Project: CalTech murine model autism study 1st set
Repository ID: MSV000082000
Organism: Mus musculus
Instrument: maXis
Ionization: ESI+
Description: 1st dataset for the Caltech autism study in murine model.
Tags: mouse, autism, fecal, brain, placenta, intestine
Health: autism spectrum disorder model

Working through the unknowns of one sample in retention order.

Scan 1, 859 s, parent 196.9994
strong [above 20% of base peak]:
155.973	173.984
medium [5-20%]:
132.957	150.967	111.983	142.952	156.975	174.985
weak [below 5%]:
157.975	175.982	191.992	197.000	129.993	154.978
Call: Likely inorganic or metal-containing ion. (p = 0.80)

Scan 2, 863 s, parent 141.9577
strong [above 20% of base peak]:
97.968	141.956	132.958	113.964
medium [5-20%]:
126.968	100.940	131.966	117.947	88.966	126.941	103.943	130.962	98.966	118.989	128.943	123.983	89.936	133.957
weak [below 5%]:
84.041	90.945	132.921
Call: Likely inorganic or metal-containing ion. (p = 0.80)

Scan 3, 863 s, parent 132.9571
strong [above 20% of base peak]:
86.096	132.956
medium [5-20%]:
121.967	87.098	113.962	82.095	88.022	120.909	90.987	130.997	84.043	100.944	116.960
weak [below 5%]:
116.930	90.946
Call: Reads as iron adduct ion (FeC2H5O3+). This scan alone may not settle the call. (p = 0.95)

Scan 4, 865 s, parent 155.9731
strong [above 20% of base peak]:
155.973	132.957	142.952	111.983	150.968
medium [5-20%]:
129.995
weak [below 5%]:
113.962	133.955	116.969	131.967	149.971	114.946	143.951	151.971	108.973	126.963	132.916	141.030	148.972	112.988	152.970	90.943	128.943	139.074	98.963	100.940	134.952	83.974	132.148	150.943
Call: Likely inorganic or metal-containing ion. (p = 0.80)

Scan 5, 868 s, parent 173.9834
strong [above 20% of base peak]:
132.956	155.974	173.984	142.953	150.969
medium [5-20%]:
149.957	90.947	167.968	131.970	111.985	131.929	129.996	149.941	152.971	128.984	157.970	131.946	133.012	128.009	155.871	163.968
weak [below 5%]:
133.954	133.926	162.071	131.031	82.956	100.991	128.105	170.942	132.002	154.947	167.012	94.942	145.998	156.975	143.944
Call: Likely inorganic or metal-containing ion. (p = 0.80)

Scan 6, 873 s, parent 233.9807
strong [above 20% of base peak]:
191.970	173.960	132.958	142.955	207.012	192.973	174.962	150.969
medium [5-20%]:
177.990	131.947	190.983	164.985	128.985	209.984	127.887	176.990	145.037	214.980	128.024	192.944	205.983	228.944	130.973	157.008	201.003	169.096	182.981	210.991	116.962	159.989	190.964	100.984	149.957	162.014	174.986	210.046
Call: Best ion formula, uncertain: C7H6Cl2N3O2+. This scan alone may not settle the call.

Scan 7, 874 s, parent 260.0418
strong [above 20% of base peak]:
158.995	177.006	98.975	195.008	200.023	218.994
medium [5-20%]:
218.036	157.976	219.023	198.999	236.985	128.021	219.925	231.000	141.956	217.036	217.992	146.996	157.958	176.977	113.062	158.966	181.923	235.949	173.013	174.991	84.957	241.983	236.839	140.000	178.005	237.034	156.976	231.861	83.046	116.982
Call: Reads as calcium adduct ion (CaC8H14NO6+). This scan alone may not settle the call. (p = 0.93)

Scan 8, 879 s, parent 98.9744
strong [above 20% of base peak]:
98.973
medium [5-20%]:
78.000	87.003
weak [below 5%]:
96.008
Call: Best ion formula, uncertain: H3O4S+. May be an in-source fragment.
